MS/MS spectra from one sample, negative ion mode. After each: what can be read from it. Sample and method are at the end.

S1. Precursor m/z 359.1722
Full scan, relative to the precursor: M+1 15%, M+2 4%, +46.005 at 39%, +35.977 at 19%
Very strong (70-100%): 87.009 [C3H3O3-]	112.986	313.166 [C16H25O6-]	359.172 [C17H27O8- precursor] | Strong (30-70%): 57.035 [C3H5O-]	59.014 [C2H3O2-]	85.069	87.930	99.045 [C5H7O2-]	100.911	202.256	352.766
Ion formula probably C17H27O8-. Eluted at 12.8 min. Collision energy 28.

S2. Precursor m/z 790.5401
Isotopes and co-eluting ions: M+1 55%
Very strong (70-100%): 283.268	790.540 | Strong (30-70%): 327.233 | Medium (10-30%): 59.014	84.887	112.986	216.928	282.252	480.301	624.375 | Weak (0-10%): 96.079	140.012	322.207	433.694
Composition C45H77NO8P-; not identified further. Eluted at 12.8 min. Collision energy 28.

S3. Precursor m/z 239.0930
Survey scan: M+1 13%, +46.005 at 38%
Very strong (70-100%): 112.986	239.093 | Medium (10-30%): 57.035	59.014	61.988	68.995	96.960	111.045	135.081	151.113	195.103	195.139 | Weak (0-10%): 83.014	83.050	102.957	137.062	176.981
Composition C12H15O5-; not identified further. Another ion of the same compound would help confirm this. Eluted at 12.8 min. Collision energy 28.

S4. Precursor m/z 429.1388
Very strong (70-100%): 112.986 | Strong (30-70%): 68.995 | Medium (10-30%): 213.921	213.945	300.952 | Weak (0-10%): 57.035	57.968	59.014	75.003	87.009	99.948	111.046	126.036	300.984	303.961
Small ions: 111.046 C6H7O2-, 87.009 C3H3O3-, 59.014 C2H3O2-, 57.035 C3H5O-. No confident formula. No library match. The spectrum may be mixed. Eluted at 12.9 min. Collision energy 28.

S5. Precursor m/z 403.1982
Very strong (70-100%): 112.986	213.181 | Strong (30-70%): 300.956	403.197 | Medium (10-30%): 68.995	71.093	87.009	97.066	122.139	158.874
Small ions: 97.066 C6H9O-, 87.009 C3H3O3-. No confident formula. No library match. The spectrum may be mixed. Eluted at 12.9 min. Collision energy 28.

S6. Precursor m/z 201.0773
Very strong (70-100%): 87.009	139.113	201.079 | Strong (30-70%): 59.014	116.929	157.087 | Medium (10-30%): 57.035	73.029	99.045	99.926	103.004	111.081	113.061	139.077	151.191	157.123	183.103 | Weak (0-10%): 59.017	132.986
Mass differences fit CO2 to 157.087. Small ions: 157.087 C8H13O3-, 113.061 C6H9O2-, 111.081 C7H11O-, 103.004 C3H3O4-, 99.045 C5H7O2-, 87.009 C3H3O3-, 73.029 C3H5O2-, 59.014 C2H3O2-, 57.035 C3H5O-. No confident formula. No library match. The spectrum may be mixed. Eluted at 12.9 min. Collision energy 28.

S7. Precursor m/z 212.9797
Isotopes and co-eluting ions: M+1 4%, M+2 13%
Very strong (70-100%): 168.990 [C3F7-] | Weak (0-10%): 87.009	118.925	139.113	151.113	169.088	169.124
Tentatively PFBA, O=C(O)C(F)(F)C(F)(F)C(F)(F)F (C4HF7O2, [M-H]-). Class: Alkyl halides. Eluted at 13.0 min. Collision energy 28.
Chance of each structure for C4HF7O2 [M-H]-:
- PFBA, O=C(O)C(F)(F)C(F)(F)C(F)(F)F (0.57)
- none of these (0.43)

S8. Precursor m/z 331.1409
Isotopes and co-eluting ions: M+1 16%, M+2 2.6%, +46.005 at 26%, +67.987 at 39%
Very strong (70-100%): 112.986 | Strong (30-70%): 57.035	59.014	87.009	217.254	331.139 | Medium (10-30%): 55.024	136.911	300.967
Ion formula probably C15H23O8-. A better scan would help confirm this. Eluted at 13.0 min. Collision energy 28.

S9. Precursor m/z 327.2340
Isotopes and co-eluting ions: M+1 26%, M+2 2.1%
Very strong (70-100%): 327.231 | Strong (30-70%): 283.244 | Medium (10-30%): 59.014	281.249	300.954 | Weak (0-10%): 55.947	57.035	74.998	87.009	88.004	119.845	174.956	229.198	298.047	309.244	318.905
Mass differences fit CO2 to 283.244. Small ions: 87.009 C3H3O3-, 59.014 C2H3O2-, 57.035 C3H5O-. No confident formula. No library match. Eluted at 13.0 min. Collision energy 28.

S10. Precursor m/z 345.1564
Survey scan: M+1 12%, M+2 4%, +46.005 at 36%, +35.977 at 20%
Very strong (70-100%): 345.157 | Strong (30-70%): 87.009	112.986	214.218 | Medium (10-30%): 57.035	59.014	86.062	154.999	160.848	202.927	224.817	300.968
Ion formula probably C16H25O8-. A better scan would help confirm this. Eluted at 13.1 min. Collision energy 28.

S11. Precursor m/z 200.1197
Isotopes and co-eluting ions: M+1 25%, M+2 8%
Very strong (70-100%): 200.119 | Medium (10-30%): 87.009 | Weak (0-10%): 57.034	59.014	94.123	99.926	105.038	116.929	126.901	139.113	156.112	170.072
Small ions: 139.113 C9H15O-. No confident formula. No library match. Eluted at 13.2 min. Collision energy 28.

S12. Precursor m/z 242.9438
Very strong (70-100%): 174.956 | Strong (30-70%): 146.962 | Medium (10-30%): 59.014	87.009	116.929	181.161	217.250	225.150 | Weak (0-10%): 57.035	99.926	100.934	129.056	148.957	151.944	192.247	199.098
Small ions: 87.009 C3H3O3-, 59.014 C2H3O2-. No confident formula. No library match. The spectrum may be mixed. Eluted at 13.2 min. Collision energy 28.

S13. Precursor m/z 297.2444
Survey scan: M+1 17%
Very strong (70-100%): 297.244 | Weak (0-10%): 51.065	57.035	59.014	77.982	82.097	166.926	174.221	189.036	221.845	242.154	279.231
Composition C18H33O3-; not identified further. Eluted at 13.2 min. Collision energy 28.

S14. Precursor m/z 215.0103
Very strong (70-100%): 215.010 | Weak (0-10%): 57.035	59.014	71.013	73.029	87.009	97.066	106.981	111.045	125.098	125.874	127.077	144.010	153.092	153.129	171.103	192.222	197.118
Small ions: 111.045 C6H7O2-, 87.009 C3H3O3-, 59.014 C2H3O2-, 57.035 C3H5O-. No confident formula. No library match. The spectrum may be mixed. Eluted at 13.4 min. Collision energy 28.

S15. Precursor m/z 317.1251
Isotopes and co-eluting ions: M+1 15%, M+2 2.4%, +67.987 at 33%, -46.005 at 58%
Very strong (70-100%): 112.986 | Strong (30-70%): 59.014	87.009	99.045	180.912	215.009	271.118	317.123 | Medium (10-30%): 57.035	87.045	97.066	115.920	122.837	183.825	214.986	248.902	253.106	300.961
Ion formula probably C14H21O8-. Another ion of the same compound would help confirm this. Eluted at 13.5 min. Collision energy 28.

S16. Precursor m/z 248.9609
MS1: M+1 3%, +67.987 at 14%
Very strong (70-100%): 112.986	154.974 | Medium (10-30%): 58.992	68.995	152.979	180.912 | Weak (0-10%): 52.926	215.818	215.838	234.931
Likely inorganic or metal-containing ion. Eluted at 13.5 min. Collision energy 28.

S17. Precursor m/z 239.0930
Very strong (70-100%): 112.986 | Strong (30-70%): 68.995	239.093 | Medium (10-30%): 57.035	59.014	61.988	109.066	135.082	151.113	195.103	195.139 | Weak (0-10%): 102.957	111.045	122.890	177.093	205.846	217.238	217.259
Ion formula probably C12H15O5-. Another ion of the same compound would help confirm this. The spectrum may be mixed. Eluted at 13.5 min. Collision energy 28.

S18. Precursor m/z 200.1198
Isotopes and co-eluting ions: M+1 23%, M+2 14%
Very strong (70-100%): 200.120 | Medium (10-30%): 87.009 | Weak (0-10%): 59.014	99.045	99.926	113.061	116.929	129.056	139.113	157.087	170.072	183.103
Small ions: 170.072 C10H8N3-, 139.113 C9H15O-. No confident formula. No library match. Eluted at 13.6 min. Collision energy 28.

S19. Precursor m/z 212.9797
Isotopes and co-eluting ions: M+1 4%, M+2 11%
Very strong (70-100%): 168.990 [C3F7-] | Medium (10-30%): 118.925 | Weak (0-10%): 169.088	169.124
Tentatively PFBA, O=C(O)C(F)(F)C(F)(F)C(F)(F)F (C4HF7O2, [M-H]-). Class: Alkyl halides. Eluted at 13.6 min. Collision energy 28.
Chance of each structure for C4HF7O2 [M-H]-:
- PFBA, O=C(O)C(F)(F)C(F)(F)C(F)(F)F (0.57)
- none of these (0.43)

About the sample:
Species: Mus musculus
Acquired on: Thermo Q Exactive HF hybrid Orbitrap
Run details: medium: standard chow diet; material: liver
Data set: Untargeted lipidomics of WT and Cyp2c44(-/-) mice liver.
